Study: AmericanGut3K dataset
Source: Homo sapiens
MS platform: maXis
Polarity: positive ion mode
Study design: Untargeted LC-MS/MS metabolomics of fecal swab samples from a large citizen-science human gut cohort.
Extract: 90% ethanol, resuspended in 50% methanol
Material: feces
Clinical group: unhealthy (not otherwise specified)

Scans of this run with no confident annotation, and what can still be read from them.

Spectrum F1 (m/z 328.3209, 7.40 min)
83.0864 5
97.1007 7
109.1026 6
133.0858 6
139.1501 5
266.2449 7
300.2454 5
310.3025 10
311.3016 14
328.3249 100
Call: By mass alone: 97.1007 C7H13+.

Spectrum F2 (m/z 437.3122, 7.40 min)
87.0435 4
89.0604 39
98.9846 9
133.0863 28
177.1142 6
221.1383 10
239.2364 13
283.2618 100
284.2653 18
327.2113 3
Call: By mass alone: 133.0863 C6H13O3+, 89.0604 C4H9O2+.

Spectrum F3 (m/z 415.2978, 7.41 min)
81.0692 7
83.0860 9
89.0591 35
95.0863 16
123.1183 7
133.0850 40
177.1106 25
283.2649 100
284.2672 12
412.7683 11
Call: By mass alone: 89.0591 C4H9O2+, 83.0860 C6H11+.

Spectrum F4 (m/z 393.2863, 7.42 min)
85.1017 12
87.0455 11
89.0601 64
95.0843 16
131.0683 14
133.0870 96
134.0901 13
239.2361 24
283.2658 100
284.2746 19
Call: By mass alone: 89.0601 C4H9O2+, 85.1017 C6H13+.

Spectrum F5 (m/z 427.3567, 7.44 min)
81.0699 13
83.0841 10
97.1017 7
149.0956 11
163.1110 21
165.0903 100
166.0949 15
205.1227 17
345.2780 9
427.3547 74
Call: By mass alone: 97.1017 C7H13+, 81.0699 C6H9+.

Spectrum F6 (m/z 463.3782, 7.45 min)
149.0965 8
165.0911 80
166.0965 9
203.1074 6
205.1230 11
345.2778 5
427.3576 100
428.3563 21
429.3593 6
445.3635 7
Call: Tentatively Cc1c(C)c2c(c(C)c1O)CCC(C)(CCCC(C)CCCC(C)(O)CCCC(C)(C)O)O2 or a related isomer (C29H50O4, [M+H]+). Likely class: Prenol lipids.
Ranked candidates for C29H50O4 [M+H]+: 37% Cc1c(C)c2c(c(C)c1O)CCC(C)(CCCC(C)CCCC(C)(O)CCCC(C)(C)O)O2; 10% CC1=C(C)C(=O)C(CCC(C)(O)CCCC(C)CCCC(C)CCCC(C)(C)O)=C(C)C1=O; 9% Cc1c(C)c2c(c(C)c1O)CCC(C)(CCCC(C)CC(O)CC(C)CCCC(C)(C)O)O2; 4% Cc1c(C)c2c(c(C)c1O)CC(O)C(C)(CCCC(C)CCCC(C)CCCC(C)CO)O2 (in silico); 40% other
Peaks: 149.0965 C10H13O+; 165.0911 C10H13O2+; 203.1074 C13H15O2+; 205.1230 C13H17O2+; 345.2778 C23H37O2+; 427.3576 C29H47O2+ loss of 2 H2O

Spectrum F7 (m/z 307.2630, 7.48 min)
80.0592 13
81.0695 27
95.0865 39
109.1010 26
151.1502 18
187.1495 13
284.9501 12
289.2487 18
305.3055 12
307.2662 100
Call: By mass alone: 109.1010 C8H13+, 81.0695 C6H9+.

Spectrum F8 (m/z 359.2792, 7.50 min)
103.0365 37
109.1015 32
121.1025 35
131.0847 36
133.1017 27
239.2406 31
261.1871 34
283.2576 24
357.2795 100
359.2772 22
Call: Best ion formula, uncertain: C20H39O5+. A better scan would help confirm this.

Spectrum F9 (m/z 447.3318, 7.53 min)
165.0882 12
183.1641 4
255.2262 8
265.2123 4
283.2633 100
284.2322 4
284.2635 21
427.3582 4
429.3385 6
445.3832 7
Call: Best ion formula, uncertain: C24H47O7+.
Ranked candidates for C24H46O7 [M+H]+: 8% CCCCCCCCCCCCCCCC(=O)OCCOCC(O)C1OCC(O)C1O; 6% 2-[2-[2-(2-hexadecanoyloxyethoxy)ethoxy]ethoxy]acetic acid, CCCCCCCCCCCCCCCC(=O)OCCOCCOCCOCC(=O)O; 4% CCCCCCCCC=CCCCCCCCC(=O)OOCC(O)COCC(O)CO; 3% CCCCCCC(O)CCCCCCCCCCC(=O)OC(CO)C1OCC(O)C1O; 79% other
Peaks: 283.2633 C18H35O2+

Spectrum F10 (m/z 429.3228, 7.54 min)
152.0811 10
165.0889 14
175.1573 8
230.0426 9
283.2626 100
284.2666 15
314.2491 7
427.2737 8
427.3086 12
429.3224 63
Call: Best ion formula, uncertain: C24H45O6+. A better scan would help confirm this.
Peaks: 283.2626 C18H35O2+; 429.3224 C24H45O6+ precursor

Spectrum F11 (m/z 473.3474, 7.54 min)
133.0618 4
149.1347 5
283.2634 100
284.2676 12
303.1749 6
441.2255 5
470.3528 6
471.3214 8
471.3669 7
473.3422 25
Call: Best ion formula, uncertain: C26H49O7+.
Ranked candidates for C26H48O7 [M+H]+: 14% bkos#36, CC1OC(OCCCCCCCCCCCCCCCCCC(=O)CC(=O)O)C(O)CC1O; 4% bkas#36, CC(CCCCCCCCCCCCCCCC(=O)CC(=O)O)OC1OC(C)C(O)CC1O; 82% other
Peaks: 283.2634 C18H35O2+; 473.3422 C26H49O7+ precursor

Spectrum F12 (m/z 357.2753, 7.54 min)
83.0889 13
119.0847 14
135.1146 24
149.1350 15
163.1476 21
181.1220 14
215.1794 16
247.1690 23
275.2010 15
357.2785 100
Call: By mass alone: 163.1476 C12H19+.

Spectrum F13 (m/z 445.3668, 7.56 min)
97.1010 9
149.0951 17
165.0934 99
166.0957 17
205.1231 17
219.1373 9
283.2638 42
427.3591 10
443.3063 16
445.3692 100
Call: Likely formula C29H48O3 ([M+H]+, ion C29H49O3+).

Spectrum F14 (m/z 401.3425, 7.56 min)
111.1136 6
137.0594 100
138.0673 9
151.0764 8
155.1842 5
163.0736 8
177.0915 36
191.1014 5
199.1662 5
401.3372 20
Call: Likely formula C27H44O2 ([M+H]+, ion C27H45O2+). A better scan would help confirm this.
Ranked candidates for C27H44O2 [M+H]+: 11% 2,8-dimethyl-2-(4,8,12-trimethyltridecyl)chromen-6-ol, Cc1cc(O)cc2c1OC(C)(CCCC(C)CCCC(C)CCCC(C)C)C=C2; 10% CC(=CCCC(C)CCCC1(C)CCc2cc(O)cc(C)c2O1)CCCC(C)C; 7% CC(=CCCC1(C)CCc2cc(O)cc(C)c2O1)CCCC(C)CCCC(C)C; 4% CC(C)=CCCC(C)CCCC(C)CCCC1(C)CCc2cc(O)cc(C)c2O1; 68% other
Peaks: 137.0594 C8H9O2+; 151.0764 C9H11O2+; 177.0915 C11H13O2+; 401.3372 C27H45O2+ precursor

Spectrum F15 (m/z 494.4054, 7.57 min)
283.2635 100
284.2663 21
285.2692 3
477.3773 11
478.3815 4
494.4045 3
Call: Composition C26H56NO7+; not identified further. Much of the strong signal is not assigned to this ion.

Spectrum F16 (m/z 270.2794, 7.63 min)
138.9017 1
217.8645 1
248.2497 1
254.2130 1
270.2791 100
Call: Best ion formula, uncertain: C17H36NO+.

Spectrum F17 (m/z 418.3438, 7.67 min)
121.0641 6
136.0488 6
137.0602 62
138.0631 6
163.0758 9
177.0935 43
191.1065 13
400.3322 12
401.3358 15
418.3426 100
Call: Best ion formula, uncertain: C25H44N3O2+. A better scan would help confirm this.
Peaks: 121.0641 C8H9O+; 137.0602 C8H9O2+; 163.0758 C10H11O2+; 191.1065 C12H15O2+; 400.3322 C25H42N3O+ loss of H2O; 418.3426 C25H44N3O2+ precursor

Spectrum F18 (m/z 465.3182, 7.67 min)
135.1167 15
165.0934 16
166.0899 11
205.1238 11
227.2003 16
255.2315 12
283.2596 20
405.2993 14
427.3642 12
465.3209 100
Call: Best ion formula, uncertain: C25H46NaO6+. A better scan would help confirm this.

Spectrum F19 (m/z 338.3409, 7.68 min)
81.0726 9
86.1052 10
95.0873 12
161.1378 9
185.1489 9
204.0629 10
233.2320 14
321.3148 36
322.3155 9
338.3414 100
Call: Composition C22H44NO+; not identified further. A better scan would help confirm this.

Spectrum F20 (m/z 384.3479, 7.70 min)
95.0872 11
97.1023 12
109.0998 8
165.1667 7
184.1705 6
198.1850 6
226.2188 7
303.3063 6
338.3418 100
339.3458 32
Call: Likely formula C23H45NO3 ([M+H]+, ion C23H46NO3+).
Peaks: 184.1705 C11H22NO+; 198.1850 C12H24NO+; 338.3418 C22H44NO+ loss of CH2O2

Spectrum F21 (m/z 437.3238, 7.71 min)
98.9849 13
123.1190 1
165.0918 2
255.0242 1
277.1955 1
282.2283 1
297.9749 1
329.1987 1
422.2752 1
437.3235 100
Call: Best ion formula, uncertain: C24H46NaO5+. This ion alone may not settle the call.
Peaks: 165.0918 C10H13O2+; 437.3235 C24H46NaO5+ precursor

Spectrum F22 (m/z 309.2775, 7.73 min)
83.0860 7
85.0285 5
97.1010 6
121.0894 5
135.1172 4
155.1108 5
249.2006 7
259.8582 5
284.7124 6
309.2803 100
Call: Best ion formula, uncertain: C20H37O2+. A better scan would help confirm this.

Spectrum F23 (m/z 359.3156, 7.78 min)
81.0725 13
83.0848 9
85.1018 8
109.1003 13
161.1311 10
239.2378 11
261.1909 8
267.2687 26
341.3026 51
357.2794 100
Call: Likely formula C21H42O4 ([M+H]+, ion C21H43O4+).

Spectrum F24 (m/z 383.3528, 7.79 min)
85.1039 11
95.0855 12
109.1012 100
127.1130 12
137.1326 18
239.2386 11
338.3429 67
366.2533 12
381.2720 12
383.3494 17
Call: Likely formula C24H46O3 ([M+H]+, ion C24H47O3+).
Peaks: 95.0855 C7H11+; 109.1012 C8H13+; 137.1326 C10H17+; 383.3494 C24H47O3+ precursor

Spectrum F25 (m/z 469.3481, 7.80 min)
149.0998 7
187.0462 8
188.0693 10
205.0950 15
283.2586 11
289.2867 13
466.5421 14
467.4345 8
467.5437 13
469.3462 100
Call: Not annotated.

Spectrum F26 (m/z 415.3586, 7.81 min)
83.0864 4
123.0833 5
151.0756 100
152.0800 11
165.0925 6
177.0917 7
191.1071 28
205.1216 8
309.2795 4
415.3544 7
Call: Best ion formula, uncertain: C28H47O2+. Likely class: Prenol lipids.
Ranked candidates for C28H46O2 [M+H]+: 28% CC(C)=CCCC(C)CCCC(C)CCCC1(C)CCc2cc(O)c(C)c(C)c2O1; 13% CC(C)=CCCC(C)CCCC(C)CCCC1(C)CCc2c(C)c(O)cc(C)c2O1; 59% other
Peaks: 151.0756 C9H11O2+; 177.0917 C11H13O2+; 191.1071 C12H15O2+; 205.1216 C13H17O2+; 415.3544 C28H47O2+ precursor

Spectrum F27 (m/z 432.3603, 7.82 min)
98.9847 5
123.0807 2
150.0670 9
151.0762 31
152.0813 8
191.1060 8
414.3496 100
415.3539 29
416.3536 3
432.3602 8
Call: Best ion formula, uncertain: C26H46N3O2+. A better scan would help confirm this.
Peaks: 150.0670 C7H8N3O+; 151.0762 C9H11O2+; 191.1060 C12H15O2+; 414.3496 C26H44N3O+ loss of H2O; 432.3602 C26H46N3O2+ precursor

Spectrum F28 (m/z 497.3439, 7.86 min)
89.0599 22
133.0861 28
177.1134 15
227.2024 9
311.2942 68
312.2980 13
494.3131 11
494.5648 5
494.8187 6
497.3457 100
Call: Best ion formula, uncertain: C26H50NaO7+.
Peaks: 311.2942 C20H39O2+; 497.3457 C26H50NaO7+ precursor

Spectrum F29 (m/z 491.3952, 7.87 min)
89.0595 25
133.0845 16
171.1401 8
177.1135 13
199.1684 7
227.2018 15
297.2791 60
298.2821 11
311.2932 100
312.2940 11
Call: Best ion formula, uncertain: C27H55O7+.

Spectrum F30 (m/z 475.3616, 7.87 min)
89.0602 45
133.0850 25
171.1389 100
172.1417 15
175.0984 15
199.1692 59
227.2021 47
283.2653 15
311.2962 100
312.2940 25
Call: Best ion formula, uncertain: C26H51O7+. A better scan would help confirm this.
Peaks: 171.1389 C10H19O2+; 199.1692 C12H23O2+

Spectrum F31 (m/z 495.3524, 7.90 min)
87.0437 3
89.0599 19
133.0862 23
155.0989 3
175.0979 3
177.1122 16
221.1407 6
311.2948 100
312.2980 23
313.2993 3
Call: By mass alone: 133.0862 C6H13O3+, 89.0599 C4H9O2+. Candidate ion formulas, none certain: C25H51O9+ (60% of fragment height).

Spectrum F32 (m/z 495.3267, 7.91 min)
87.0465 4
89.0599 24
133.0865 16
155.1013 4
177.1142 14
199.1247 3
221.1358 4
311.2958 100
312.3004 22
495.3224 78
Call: By mass alone: 133.0865 C6H13O3+, 89.0599 C4H9O2+.

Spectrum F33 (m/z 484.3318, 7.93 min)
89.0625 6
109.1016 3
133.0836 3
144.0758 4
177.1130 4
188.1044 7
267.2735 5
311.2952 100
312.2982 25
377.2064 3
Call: Candidate ion formulas, none certain: C23H52NO5P2+ (39% of fragment height).

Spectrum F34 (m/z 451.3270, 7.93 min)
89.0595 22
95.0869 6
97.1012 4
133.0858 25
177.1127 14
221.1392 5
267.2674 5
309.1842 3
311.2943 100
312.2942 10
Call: Candidate ion formulas, none certain: C23H47O8+ (63% of fragment height). If right, neutral C23H46O8, [M+H]+. Under C23H47O8+: main product ions: 311.2943 C20H39O2+, 267.2674 C18H35O+, 221.1392 C10H21O5+, 177.1127 C8H17O4+, 133.0858 C6H13O3+, 89.0595 C4H9O2+.
